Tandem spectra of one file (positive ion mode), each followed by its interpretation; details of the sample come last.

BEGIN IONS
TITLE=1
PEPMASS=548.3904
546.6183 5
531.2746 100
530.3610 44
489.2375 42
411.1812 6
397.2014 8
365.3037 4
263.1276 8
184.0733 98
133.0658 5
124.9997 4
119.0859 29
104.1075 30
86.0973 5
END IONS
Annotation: By mass alone: 119.0859 C9H11+, 104.1075 C5H14NO+. Eluted at 2.0 min.

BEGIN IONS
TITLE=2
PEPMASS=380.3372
380.3369 30 precursor
363.3112 62 C20H43O5+ (NH3 lost)
338.2086 1
320.1957 7
319.1924 1
195.1232 100 C8H19O5+
177.1124 6
151.0959 4
133.0864 17
89.0611 17
END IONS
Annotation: Likely 3,6,9,12-Tetraoxatetracosan-1-ol, CCCCCCCCCCCCOCCOCCOCCOCCO or a close isomer (C20H42O5, [M+NH4]+). Class: Organooxygen compounds. Eluted at 1.8 min.
Possible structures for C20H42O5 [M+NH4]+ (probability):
  3,6,9,12-Tetraoxatetracosan-1-ol, CCCCCCCCCCCCOCCOCCOCCOCCO 0.79
  2-[2-[2-[2-(3-methylundecoxy)ethoxy]ethoxy]ethoxy]ethanol, CCCCCCCCC(C)CCOCCOCCOCCOCCO 0.04
  other 0.17

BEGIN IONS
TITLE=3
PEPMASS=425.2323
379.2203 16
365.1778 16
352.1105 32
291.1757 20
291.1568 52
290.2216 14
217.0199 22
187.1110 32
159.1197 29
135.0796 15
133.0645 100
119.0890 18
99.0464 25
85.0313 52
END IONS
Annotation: Ion formula probably C26H33O5+. A better scan would help confirm this. Eluted at 1.2 min.

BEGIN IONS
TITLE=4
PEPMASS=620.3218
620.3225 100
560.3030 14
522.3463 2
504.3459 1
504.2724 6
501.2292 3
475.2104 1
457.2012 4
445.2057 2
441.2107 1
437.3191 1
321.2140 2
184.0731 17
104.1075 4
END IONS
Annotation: Mass differences fit C2H4O2 to 560.3030. By mass alone: 104.1075 C5H14NO+. Ranked ion formulas (unconfirmed): C36H46NO8+ 0.16. Eluted at 1.8 min.

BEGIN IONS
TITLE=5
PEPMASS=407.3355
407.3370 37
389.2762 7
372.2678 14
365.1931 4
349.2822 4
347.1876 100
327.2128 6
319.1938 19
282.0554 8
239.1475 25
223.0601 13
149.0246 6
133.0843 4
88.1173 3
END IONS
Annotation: Ion formula probably C22H47O6+. A better scan would help confirm this. Eluted at 1.8 min.

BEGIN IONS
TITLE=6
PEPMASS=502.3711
500.7408 7
485.3456 53 C27H49O7+ (NH3 lost)
443.2752 100
361.2751 9
359.2094 19 C18H31O7+
319.2827 21 C18H39O4+
313.2734 47 C19H37O3+
291.2306 9
247.2078 3
133.0842 4
131.0064 4
121.0641 3
89.0600 3
86.0960 4
END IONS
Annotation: Ion formula probably C27H52NO7+. Eluted at 1.5 min.
Possible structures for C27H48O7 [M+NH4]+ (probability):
  CCCCCCCCCc1ccc(OCCOCCOCCOCCOCCOCCO)cc1 0.38
  other 0.62

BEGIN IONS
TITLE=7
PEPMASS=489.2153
489.2165 46 precursor
433.1544 100 C19H31O7P2+ (C4H8 lost)
377.0924 68 C15H23O7P2+
335.1754 1
321.0291 30 C11H15O7P2+
279.1172 1
244.9976 3
241.0615 2
223.0528 1
175.0168 2
165.0317 1
147.1171 2
147.0203 9 C5H8O3P+
END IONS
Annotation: Ion formula probably C23H39O7P2+. Another ion of the same compound would help confirm this. Eluted at 2.1 min.

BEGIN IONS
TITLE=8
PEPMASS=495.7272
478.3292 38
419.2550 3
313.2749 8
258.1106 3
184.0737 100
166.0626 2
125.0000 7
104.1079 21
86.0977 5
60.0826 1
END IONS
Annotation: By mass alone: 104.1079 C5H14NO+, 86.0977 C5H12N+. Eluted at 1.6 min.

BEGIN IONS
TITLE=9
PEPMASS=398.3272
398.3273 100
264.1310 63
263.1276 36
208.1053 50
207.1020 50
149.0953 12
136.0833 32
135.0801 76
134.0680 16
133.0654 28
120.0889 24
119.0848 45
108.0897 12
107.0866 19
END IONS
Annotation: Ion formula probably C23H44NO4+. Eluted at 1.2 min.

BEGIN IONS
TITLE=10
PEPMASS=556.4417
556.4423 100 precursor
554.6652 1
539.4150 8 C28H59O9+ (NH3 lost)
526.3055 2
498.3472 6
497.3438 1
371.2279 50 C16H35O9+
327.2037 2 C14H31O8+
283.1743 2
265.1656 1
221.1385 2 C10H21O5+
177.1121 7 C8H17O4+
133.0865 12 C6H13O3+
89.0607 7 C4H9O2+
END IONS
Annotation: Likely Octaethylene glycol monododecyl ether, CCCCCCCCCCCCOCCOCCOCCOCCOCCOCCOCCOCCO or a close isomer (C28H58O9, [M+NH4]+). Class: Organooxygen compounds. Eluted at 1.6 min.
Possible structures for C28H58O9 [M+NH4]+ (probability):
  Octaethylene glycol monododecyl ether, CCCCCCCCCCCCOCCOCCOCCOCCOCCOCCOCCOCCO 0.71
  other 0.29

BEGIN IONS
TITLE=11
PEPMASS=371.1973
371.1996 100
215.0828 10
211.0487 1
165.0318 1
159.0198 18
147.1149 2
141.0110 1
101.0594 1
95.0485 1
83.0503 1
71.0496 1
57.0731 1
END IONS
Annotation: Likely metal adduct ion. Eluted at 1.3 min.

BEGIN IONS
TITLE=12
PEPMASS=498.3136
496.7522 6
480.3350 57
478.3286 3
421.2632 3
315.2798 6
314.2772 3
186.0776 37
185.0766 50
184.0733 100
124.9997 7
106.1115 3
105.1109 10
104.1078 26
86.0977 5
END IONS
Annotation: By mass alone: 104.1078 C5H14NO+, 86.0977 C5H12N+. Eluted at 1.6 min.

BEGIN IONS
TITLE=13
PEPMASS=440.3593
440.3568 100 precursor
423.3349 78 C22H47O7+ (NH3 lost)
422.3317 4
405.2534 9
289.1421 3
283.1720 25
229.2176 5 C14H29O2+
185.1892 3
177.1097 4
133.0847 12
120.0891 4
89.0611 12 C4H9O2+
85.1033 4
57.0717 4
END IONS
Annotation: C22H50NO7+; most likely C22H46O7 as [M+NH4]+. No structure assigned. Class: Organooxygen compounds. A better scan would help confirm this. Eluted at 1.2 min.
Possible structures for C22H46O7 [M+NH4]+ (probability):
  CCCCCCCCCCOCCOCCOCCOCCOCCOCCO 0.43
  CC(C)CCCCCCCOCCOCCOCCOCCOCCOCCO 0.05
  CCC(C)CCCCCCOCCOCCOCCOCCOCCOCCO (in silico) 0.03
  other 0.49

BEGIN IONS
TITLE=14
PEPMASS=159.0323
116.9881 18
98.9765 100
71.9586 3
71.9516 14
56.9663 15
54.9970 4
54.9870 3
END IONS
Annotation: Likely inorganic or metal-containing ion. Eluted at 2.2 min.

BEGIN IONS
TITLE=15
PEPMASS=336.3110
319.2868 39 C18H39O4+ (NH3 lost)
318.2682 1
301.2988 1
169.1594 2
151.0965 100 C6H15O4+
150.0228 2
133.0852 7
107.0709 1
89.0607 21
71.0864 1
END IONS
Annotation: Likely Triethylene Glycol Monododecyl Ether, CCCCCCCCCCCCOCCOCCOCCO or a close isomer (C18H38O4, [M+NH4]+). Class: Organooxygen compounds. Eluted at 1.9 min.
Possible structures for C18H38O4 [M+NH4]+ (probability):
  Triethylene Glycol Monododecyl Ether, CCCCCCCCCCCCOCCOCCOCCO 0.80
  2-[2-[2-(10-methylundecoxy)ethoxy]ethoxy]ethanol, CC(C)CCCCCCCCCOCCOCCOCCO 0.03
  other 0.17

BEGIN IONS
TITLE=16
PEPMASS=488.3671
488.3691 100 precursor
471.3286 2
471.2721 2
471.2034 3
443.2179 2
429.2969 62 C25H42NaO4+ (C3H9N lost)
415.2111 5
385.2647 5
369.2065 3
219.0597 4
131.0071 3
119.0828 2
104.1093 4
86.0953 2
END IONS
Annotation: Ion formula probably C28H51NNaO4+. Another ion of the same compound would help confirm this. Eluted at 1.9 min.

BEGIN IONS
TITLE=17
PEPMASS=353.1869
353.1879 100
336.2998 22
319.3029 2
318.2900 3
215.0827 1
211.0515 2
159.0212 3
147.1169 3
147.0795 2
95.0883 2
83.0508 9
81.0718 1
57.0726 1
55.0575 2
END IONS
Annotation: By mass alone: 147.1169 C11H15+. Eluted at 2.1 min.

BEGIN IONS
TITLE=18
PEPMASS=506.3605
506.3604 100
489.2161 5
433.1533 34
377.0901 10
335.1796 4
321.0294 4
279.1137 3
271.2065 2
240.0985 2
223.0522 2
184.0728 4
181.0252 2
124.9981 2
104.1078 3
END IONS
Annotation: Ion formula probably C26H53NO6P+. Eluted at 2.0 min.

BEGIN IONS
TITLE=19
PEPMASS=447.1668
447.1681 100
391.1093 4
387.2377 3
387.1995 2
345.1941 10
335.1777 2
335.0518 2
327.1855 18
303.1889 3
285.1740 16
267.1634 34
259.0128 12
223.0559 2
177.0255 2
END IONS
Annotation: Ranked ion formulas (unconfirmed): C22H28N2O6P+ 0.15. Eluted at 1.5 min.

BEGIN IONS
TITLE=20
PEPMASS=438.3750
421.3541 59 C23H49O6+ (NH3 lost)
403.2571 8
396.1368 19
378.1229 18
304.1247 9
274.9771 16
256.9693 16
239.1481 100 C10H23O6+
149.0183 8
133.0969 9
133.0837 11
121.1019 9 C9H13+
89.0605 16
59.0594 9
END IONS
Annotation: C23H52NO6+; most likely C23H48O6 as [M+NH4]+. No structure assigned. Class: Organooxygen compounds. A better scan would help confirm this. Eluted at 1.2 min.
Possible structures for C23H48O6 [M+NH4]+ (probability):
  2-[2-[2-[2-(2-tridecoxyethoxy)ethoxy]ethoxy]ethoxy]ethanol, CCCCCCCCCCCCCOCCOCCOCCOCCOCCO 0.16
  CCCCCCCCCCCC(C)OCCOCCOCCOCCOCCO (in silico) 0.07
  CC(C)CC(C)CCCC(C)CCOCCOCCOCCOCCOCCO 0.03
  other 0.74

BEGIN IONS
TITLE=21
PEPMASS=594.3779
594.3740 100 precursor
592.4180 1
535.2784 1
535.2340 2
534.2838 13
496.3390 2 C24H51NO7P+ (C5H6O2 lost)
478.2590 11 C22H41NO8P+
475.2200 4
449.1979 2
431.1857 4
419.1879 3
184.0728 38 C5H15NO4P+
162.9469 2
104.1081 6 C5H14NO+
END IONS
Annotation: Tentatively the lipid PC 21:1;O (C29H56NO9P, [M+H]+). Eluted at 1.7 min.

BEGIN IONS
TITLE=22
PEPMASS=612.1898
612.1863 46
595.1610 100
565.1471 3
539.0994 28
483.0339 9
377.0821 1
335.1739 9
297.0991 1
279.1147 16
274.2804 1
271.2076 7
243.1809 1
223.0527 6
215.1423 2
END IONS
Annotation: Ranked ion formulas (unconfirmed): C28H37BrF2N3O5+ 0.14; C31H31N3NaO9+ 0.08. Eluted at 1.2 min.

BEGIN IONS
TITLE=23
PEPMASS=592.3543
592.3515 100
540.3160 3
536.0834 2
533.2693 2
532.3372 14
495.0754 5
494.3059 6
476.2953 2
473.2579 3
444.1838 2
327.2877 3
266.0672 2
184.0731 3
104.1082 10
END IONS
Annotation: Mass differences fit C2H4O2 to 532.3372. By mass alone: 104.1082 C5H14NO+. Eluted at 2.0 min.

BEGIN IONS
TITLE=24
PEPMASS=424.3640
424.3658 66 precursor
407.3390 49 C22H47O6+ (NH3 lost)
407.2617 1
239.1501 100 C10H23O6+
195.1224 3
177.1130 7
151.0970 2
133.0865 26
89.0611 17
END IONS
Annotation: Likely Laureth-5, CCCCCCCCCCCCOCCOCCOCCOCCOCCO or a close isomer (C22H46O6, [M+NH4]+). Class: Organooxygen compounds. Eluted at 1.8 min.
Possible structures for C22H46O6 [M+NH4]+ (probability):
  Laureth-5, CCCCCCCCCCCCOCCOCCOCCOCCOCCO 0.78
  CCCCCCCCCCC(C)OCCOCCOCCOCCOCCO 0.04
  other 0.18

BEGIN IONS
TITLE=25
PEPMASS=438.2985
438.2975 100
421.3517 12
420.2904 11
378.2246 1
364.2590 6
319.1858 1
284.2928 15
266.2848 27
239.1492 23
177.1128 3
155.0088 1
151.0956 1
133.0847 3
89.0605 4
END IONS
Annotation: Ion formula probably C21H45NO6P+. Eluted at 2.0 min.

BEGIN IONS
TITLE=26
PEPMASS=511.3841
509.7264 5
493.3501 43
434.2761 2
328.2924 5
258.1108 2
185.0765 30
184.0737 100 C5H15NO4P+
124.9998 6
105.1109 5
104.1080 20 C5H14NO+
86.0976 4 C5H12N+
END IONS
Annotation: C25H56N2O6P+; most likely C25H52NO6P as [M+NH4]+. No structure assigned. Class: Glycerophospholipids. Eluted at 1.9 min.

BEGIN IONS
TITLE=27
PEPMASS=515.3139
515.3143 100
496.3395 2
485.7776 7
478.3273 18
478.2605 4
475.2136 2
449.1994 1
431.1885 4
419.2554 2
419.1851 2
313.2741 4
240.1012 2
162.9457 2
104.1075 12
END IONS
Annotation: By mass alone: 104.1075 C5H14NO+. Eluted at 1.6 min.

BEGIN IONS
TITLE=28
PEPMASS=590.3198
590.3196 100 precursor
573.4089 2
573.3903 2
545.3330 2
534.2697 1
531.2454 50 C27H41NaO7P+ (C3H9N lost)
520.3414 1
487.2211 1
415.2027 3 C22H33NaO4P+
407.2538 1
291.2314 1
184.0748 1
146.9831 2
104.1072 4 C5H14NO+
END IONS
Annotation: Likely the lipid LPC 22:6 (C30H50NO7P, [M+Na]+). Eluted at 1.3 min.

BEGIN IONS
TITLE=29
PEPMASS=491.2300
491.2289 12 precursor
435.1701 100 C19H33O7P2+ (C4H8 lost)
433.8036 1
417.1565 2
379.1096 9 C15H25O7P2+
361.0976 1
229.0036 38
183.0418 16
165.0314 8 C5H10O4P+
159.0204 1
147.0196 4 C5H8O3P+
117.0084 4
83.0513 2
END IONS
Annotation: Ion formula probably C23H41O7P2+. Class: Benzene and substituted derivatives. Eluted at 1.9 min.

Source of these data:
Species: Rattus norvegicus
This injection: feeding state: Fed; time: 52 weeks of diet; method: reversed phase LC-QTOF; treatment: ad libitum feeding; material: plasma; genotype: low capacity runner
Project: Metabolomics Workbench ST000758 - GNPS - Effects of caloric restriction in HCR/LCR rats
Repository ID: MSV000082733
